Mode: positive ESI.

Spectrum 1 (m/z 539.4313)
539.4309:100[precursor] 522.4055:13[C33H52N3O2+ (loss of NH3)] 504.3939:4[C33H50N3O+ (loss of H2O + NH3)] 480.3846:8[C32H50NO2+ (loss of CH5N3)] 453.8626:5 453.3606:10 390.7945:4 383.2809:3[C23H35N4O+] 377.3218:3[C28H41+] 114.1026:11[C5H12N3+] 112.0872:2[C5H10N3+] 99.0916:3[C5H11N2+] 97.0761:2[C5H9N2+] 95.0857:3[C7H11+] 93.0699:2[C7H9+] 86.0965:6[C5H12N+] 84.0809:5[C5H10N+] 83.0857:5[C6H11+] 81.0700:9[C6H9+] 79.0544:2[C6H7+] 72.0811:5[C4H10N+] 70.0654:8[C4H8N+]
Annotation: Best ion formula, uncertain: C33H55N4O2+. Estimated probability 0.63. It comes off at 660 s.

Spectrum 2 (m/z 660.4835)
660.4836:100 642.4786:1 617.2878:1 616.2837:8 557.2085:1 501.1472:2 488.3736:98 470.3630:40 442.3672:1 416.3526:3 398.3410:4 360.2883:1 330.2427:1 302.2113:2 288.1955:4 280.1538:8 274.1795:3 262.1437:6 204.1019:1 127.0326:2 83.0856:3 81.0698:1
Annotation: Ranked ion formulas (unconfirmed): C39H66NO7+ (80% of fragment height). If C39H66NO7+: main product ions: 488.3736 C30H50NO4+, 470.3630 C30H48NO3+, 398.3410 C27H44NO+, 288.1955 C18H26NO2+, 280.1538 C15H22NO4+, 262.1437 C15H20NO3+. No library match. It comes off at 689 s.

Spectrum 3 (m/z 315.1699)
315.1696:34[precursor] 283.1438:100[C17H19N2O2+ (loss of CH4O)] 266.1415:8 251.1181:23[C16H15N2O+ (loss of C2H8O2)] 245.0920:26[C13H13N2O3+ (loss of C5H10)] 227.0820:15[C13H11N2O2+ (loss of C5H12O)] 223.1231:20[C15H15N2+ (loss of C3H8O3)] 215.0818:78[C12H11N2O2+] 212.1431:12[C15H18N+] 198.1277:90[C14H16N+] 198.0786:16[C12H10N2O+•] 197.0711:9[C12H9N2O+] 185.0710:15[C11H9N2O+] 169.0760:11[C11H9N2+] 160.0758:50[C10H10NO+] 156.0808:16[C11H10N+] 144.0809:15[C10H10N+] 142.0652:44[C10H8N+] 130.0500:78[C5H8NO3+] 100.0393:51[C4H6NO2+] 99.0441:61[C5H7O2+] 72.0573:17
Annotation: Best ion formula, uncertain: C18H23N2O3+. Estimated probability 0.69. It comes off at 638 s.

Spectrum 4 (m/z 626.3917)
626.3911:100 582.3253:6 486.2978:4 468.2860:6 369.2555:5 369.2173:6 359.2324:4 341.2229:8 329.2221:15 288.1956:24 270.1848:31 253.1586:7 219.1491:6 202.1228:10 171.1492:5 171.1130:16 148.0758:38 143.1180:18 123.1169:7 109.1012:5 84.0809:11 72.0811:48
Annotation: Small ions: 171.1492 C9H19N2O+, 171.1130 C8H15N2O2+, 143.1180 C7H15N2O+, 123.1169 C9H15+, 109.1012 C8H13+, 84.0809 C5H10N+, 72.0811 C4H10N+. Often a marker: 84.0809 (lysine or pipecolate immonium); isomers are possible. Formula: undetermined. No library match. It comes off at 671 s.

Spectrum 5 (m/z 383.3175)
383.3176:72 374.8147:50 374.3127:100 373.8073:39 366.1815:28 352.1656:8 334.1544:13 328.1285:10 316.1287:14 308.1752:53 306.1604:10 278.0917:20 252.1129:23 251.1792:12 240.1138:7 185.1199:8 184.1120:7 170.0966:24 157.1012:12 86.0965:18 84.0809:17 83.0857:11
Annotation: Small ions: 170.0966 C12H12N+, 157.1012 C12H13+, 86.0965 C5H12N+, 84.0809 C5H10N+, 83.0857 C6H11+. Often a marker: 86.0965 (leucine or isoleucine immonium), 84.0809 (lysine or pipecolate immonium); isomers are possible. Formula: undetermined. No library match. It comes off at 690 s.

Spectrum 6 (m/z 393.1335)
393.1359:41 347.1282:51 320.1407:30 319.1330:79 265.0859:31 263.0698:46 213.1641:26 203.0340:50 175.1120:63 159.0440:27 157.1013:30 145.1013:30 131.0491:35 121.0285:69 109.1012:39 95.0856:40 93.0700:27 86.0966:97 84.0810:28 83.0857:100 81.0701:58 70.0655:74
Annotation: Losses from the precursor: CH2O2 to 347.1282, C2H2O3 to 319.1330. Ranked ion formulas (unconfirmed): C15H25N2O8S+ (100% of fragment height). The first would be C15H24N2O8S as [M+H]+. If C15H25N2O8S+: peaks explained: 347.1282 C14H23N2O6S+, 319.1330 C13H23N2O5S+, 265.0859 C9H17N2O5S+, 263.0698 C9H15N2O5S+, 175.1120 C12H15O+, 159.0440 C10H7O2+, 157.1013 C12H13+, 145.1013 C11H13+, 131.0491 C9H7O+, 121.0285 C7H5O2+, 109.1012 C8H13+, 95.0856 C7H11+, 93.0700 C7H9+, 86.0966 C5H12N+, 84.0810 C5H10N+, 83.0857 C6H11+, 81.0701 C6H9+, 70.0655 C4H8N+. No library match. It comes off at 645 s.

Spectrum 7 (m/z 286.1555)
286.1535:13[precursor] 269.1522:10 268.2997:24 258.1123:51 254.1289:4[C15H16N3O+ (loss of CH4O)] 230.0926:33[C12H12N3O2+ (loss of C4H8)] 225.1389:7[C15H17N2+ (loss of CH3NO2)] 220.0605:13 218.0929:7[C11H12N3O2+ (loss of C5H8)] 213.0660:8[C12H9N2O2+ (loss of C4H11N)] 202.0499:16 201.0897:5 200.0813:4 198.1277:100[C14H16N+ (loss of C2H4N2O2)] 185.0710:21[C11H9N2O+] 184.0630:5 170.0600:4 169.0761:31[C11H9N2+] 160.0758:20[C10H10NO+] 157.0762:16[C10H9N2+] 142.0652:22[C10H8N+] 130.0652:45[C9H8N+]
Annotation: Ion C16H20N3O2+, likely [M+H]+ of C16H19N3O2; structure open. Estimated probability 0.73. It comes off at 638 s.
Candidates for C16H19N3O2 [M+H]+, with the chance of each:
CC(C)=CCc1cccc2c(CC(=NO)C(N)=O)c[nH]c12: 39%
none of these: 61%

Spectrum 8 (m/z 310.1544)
310.1544:50[precursor] 292.3006:1 280.2991:2 268.1442:100[C16H18N3O+ (loss of C2H2O)] 236.1182:3 234.1162:1 223.1235:3 213.0897:2 212.0820:69[C12H10N3O+ (loss of C6H10O)] 196.0869:1 195.0790:5 194.0713:8[C12H8N3+] 185.0711:9[C11H9N2O+] 181.0761:2 167.0608:1 95.0856:1 83.0857:1 81.0700:1
Annotation: Ion C18H20N3O2+, likely [M+H]+ of C18H19N3O2; structure open. Estimated probability 0.73. It comes off at 637 s.

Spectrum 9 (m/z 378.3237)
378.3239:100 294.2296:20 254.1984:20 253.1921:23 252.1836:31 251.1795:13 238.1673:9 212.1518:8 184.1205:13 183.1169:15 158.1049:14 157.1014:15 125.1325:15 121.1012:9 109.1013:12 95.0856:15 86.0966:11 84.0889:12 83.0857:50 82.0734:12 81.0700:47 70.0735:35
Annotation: Small ions: 157.1014 C12H13+, 125.1325 C9H17+, 121.1012 C9H13+, 109.1013 C8H13+, 95.0856 C7H11+, 86.0966 C5H12N+, 83.0857 C6H11+, 81.0700 C6H9+. Often a marker: 86.0966 (leucine or isoleucine immonium); isomers are possible. Formula: undetermined. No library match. It comes off at 664 s.

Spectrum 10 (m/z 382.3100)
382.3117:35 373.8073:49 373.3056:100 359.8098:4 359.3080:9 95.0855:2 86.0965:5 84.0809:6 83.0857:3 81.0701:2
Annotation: Small ions: 86.0965 C5H12N+, 84.0809 C5H10N+. Formula: undetermined. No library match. It comes off at 686 s.

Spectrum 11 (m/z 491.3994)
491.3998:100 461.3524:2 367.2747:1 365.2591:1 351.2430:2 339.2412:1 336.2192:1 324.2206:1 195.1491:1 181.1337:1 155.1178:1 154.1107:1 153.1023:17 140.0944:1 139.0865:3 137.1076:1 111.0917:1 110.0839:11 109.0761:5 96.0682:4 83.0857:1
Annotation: Ranked ion formulas (unconfirmed): C33H51N2O+ (97% of fragment height). The first would be C33H50N2O as [M+H]+. If C33H51N2O+: main product ions: 461.3524 C31H45N2O+, 367.2747 C24H35N2O+, 351.2430 C23H31N2O+, 181.1337 C10H17N2O+, 155.1178 C8H15N2O+, 153.1023 C8H13N2O+, 139.0865 C7H11N2O+, 137.1076 C8H13N2+, 111.0917 C6H11N2+, 109.0761 C6H9N2+. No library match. It comes off at 687 s.

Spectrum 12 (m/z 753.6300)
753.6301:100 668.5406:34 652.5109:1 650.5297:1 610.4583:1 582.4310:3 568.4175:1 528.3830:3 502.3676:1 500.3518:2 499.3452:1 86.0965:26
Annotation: Small ions: 86.0965 C5H12N+. Often a marker: 86.0965 (leucine or isoleucine immonium); isomers are possible. Ranked ion formulas (unconfirmed): C51H81N2O2+ (96% of fragment height). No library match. It comes off at 674 s.

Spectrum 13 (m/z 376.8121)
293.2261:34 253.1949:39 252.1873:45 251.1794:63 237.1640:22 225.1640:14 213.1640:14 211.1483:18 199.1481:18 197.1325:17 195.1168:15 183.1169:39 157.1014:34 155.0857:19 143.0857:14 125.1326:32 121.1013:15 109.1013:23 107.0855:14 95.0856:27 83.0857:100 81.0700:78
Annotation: Small ions: 157.1014 C12H13+, 155.0857 C12H11+, 143.0857 C11H11+, 125.1326 C9H17+, 121.1013 C9H13+, 109.1013 C8H13+, 107.0855 C8H11+, 95.0856 C7H11+, 83.0857 C6H11+, 81.0700 C6H9+. Formula: undetermined. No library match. It comes off at 680 s.

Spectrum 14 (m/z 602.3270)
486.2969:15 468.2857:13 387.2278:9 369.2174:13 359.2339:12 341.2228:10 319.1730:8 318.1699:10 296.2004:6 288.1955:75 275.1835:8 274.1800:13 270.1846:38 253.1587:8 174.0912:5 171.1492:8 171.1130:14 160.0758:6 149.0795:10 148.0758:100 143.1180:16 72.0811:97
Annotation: Small ions: 171.1492 C9H19N2O+, 171.1130 C8H15N2O2+, 143.1180 C7H15N2O+, 72.0811 C4H10N+. Formula: undetermined. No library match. It comes off at 671 s.

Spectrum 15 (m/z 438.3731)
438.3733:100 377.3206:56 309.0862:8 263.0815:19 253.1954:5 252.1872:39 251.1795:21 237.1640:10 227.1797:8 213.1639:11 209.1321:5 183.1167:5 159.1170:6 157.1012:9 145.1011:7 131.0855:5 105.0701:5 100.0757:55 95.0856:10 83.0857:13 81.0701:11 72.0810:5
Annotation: Ranked ion formulas (unconfirmed): C30H48NO+ (90% of fragment height). The first would be C30H47NO as [M+H]+. If C30H48NO+: fragments: 377.3206 C28H41+, 253.1954 C19H25+, 251.1795 C19H23+, 237.1640 C18H21+, 227.1797 C17H23+, 213.1639 C16H21+, 209.1321 C16H17+, 183.1167 C14H15+, 159.1170 C12H15+, 157.1012 C12H13+, 145.1011 C11H13+, 131.0855 C10H11+, 105.0701 C8H9+, 100.0757 C5H10NO+, 95.0856 C7H11+, 83.0857 C6H11+, 81.0701 C6H9+, 72.0810 C4H10N+. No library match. It comes off at 685 s.

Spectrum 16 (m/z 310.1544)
310.1544:51[precursor] 268.1442:100[C16H18N3O+ (loss of C2H2O)] 236.1181:4 223.1233:3 213.0896:3 212.0819:68[C12H10N3O+ (loss of C6H10O)] 196.0869:1 195.0790:5 194.0712:7[C12H8N3+] 185.0709:8[C11H9N2O+] 181.0760:1 167.0605:1
Annotation: Ion C18H20N3O2+, likely [M+H]+ of C18H19N3O2; structure open. Estimated probability 0.73. It comes off at 689 s.

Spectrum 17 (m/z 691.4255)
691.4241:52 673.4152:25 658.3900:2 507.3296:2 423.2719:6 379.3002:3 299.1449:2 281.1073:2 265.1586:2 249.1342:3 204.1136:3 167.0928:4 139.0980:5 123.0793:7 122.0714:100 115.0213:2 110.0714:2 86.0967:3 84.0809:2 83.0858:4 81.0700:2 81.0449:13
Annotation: Losses from the precursor: H2O to 673.4152. Small ions: 139.0980 C6H11N4+, 122.0714 C6H8N3+, 81.0449 C4H5N2+. Ranked ion formulas (unconfirmed): C34H60N4NaO9+ (97% of fragment height). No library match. It comes off at 667 s.

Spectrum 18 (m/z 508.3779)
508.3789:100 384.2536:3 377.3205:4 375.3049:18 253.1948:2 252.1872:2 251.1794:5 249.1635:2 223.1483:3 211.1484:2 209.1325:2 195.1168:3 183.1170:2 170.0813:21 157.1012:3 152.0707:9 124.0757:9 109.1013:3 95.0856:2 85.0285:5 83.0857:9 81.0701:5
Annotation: Ranked ion formulas (unconfirmed): C33H50NO3+ (100% of fragment height). The first would be C33H49NO3 as [M+H]+. If C33H50NO3+: fragment formulas: 384.2536 C24H34NO3+, 377.3205 C28H41+, 375.3049 C28H39+, 253.1948 C19H25+, 251.1794 C19H23+, 249.1635 C19H21+, 223.1483 C17H19+, 211.1484 C16H19+, 209.1325 C16H17+, 195.1168 C15H15+, 183.1170 C14H15+, 170.0813 C8H12NO3+, 157.1012 C12H13+, 152.0707 C8H10NO2+, 124.0757 C7H10NO+, 109.1013 C8H13+, 95.0856 C7H11+, 85.0285 C4H5O2+, 83.0857 C6H11+, 81.0701 C6H9+. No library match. It comes off at 664 s.

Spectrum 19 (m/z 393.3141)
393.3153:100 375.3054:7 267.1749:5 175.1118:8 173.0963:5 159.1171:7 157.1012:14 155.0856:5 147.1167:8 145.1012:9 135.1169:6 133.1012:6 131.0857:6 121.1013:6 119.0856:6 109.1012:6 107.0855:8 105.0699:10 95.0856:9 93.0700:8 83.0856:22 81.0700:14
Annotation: Small ions: 159.1171 C12H15+, 157.1012 C12H13+, 155.0856 C12H11+, 147.1167 C11H15+, 145.1012 C11H13+, 135.1169 C10H15+, 133.1012 C10H13+, 131.0857 C10H11+, 121.1013 C9H13+, 119.0856 C9H11+, 109.1012 C8H13+, 107.0855 C8H11+, 105.0699 C8H9+, 95.0856 C7H11+, 93.0700 C7H9+, 83.0856 C6H11+, 81.0700 C6H9+. Formula: undetermined. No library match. It comes off at 657 s.

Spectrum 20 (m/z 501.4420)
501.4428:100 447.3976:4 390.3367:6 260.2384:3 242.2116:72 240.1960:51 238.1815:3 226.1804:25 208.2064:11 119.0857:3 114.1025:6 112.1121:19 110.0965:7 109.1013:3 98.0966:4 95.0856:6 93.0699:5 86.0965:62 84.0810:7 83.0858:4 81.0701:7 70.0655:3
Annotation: Ranked ion formulas (unconfirmed): C32H57N2O2+ (91% of fragment height). The first would be C32H56N2O2 as [M+H]+. If C32H57N2O2+: assigned ions: 390.3367 C25H44NO2+, 242.2116 C14H28NO2+, 240.1960 C14H26NO2+, 226.1804 C13H24NO2+, 208.2064 C14H26N+, 119.0857 C9H11+, 112.1121 C7H14N+, 110.0965 C7H12N+, 109.1013 C8H13+, 98.0966 C6H12N+, 95.0856 C7H11+, 93.0699 C7H9+, 86.0965 C5H12N+, 84.0810 C5H10N+, 83.0858 C6H11+, 81.0701 C6H9+. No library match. It comes off at 650 s.

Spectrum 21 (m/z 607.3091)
607.3109:100[precursor] 588.4432:1 579.3148:3[C30H44N4NaO6+ (loss of CO)] 551.2825:1[C28H40N4NaO6+ (loss of C3H4O)] 493.2429:1 491.2638:1 479.2249:1[C24H32N4NaO5+] 465.2092:2[C23H30N4NaO5+] 449.3268:1 448.3198:2 435.3088:1 434.3055:2[C29H40NO2+] 420.2900:1[C28H38NO2+] 408.2895:1[C27H38NO2+] 406.2751:1[C27H36NO2+] 175.1234:9[C11H15N2+] 107.0856:1[C8H11+] 98.9844:1 86.0965:2[C5H12N+] 84.0809:1[C5H10N+] 83.0856:1[C6H11+] 81.0700:1[C6H9+]
Annotation: Ion C31H44N4NaO7+, likely [M+Na]+ of C31H44N4O7; structure open. Another ion of the same compound would help confirm this. Estimated probability 0.70. It comes off at 645 s.

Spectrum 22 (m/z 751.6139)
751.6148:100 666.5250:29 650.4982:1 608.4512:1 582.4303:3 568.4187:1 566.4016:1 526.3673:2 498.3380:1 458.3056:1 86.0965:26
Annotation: Small ions: 86.0965 C5H12N+. Often a marker: 86.0965 (leucine or isoleucine immonium); isomers are possible. Ranked ion formulas (unconfirmed): C51H79N2O2+ (85% of fragment height). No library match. It comes off at 661 s.

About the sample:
Organism or sample type: Ampelomyces
Instrument: Q Exactive
Method: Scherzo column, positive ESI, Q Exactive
Extract: methanol-water (1:1)
Material: fungal Mycelia
Time: 24 h
Data set: Tomato Endophyte Positive Mode
Tags: Tomato, Endophyte
MassIVE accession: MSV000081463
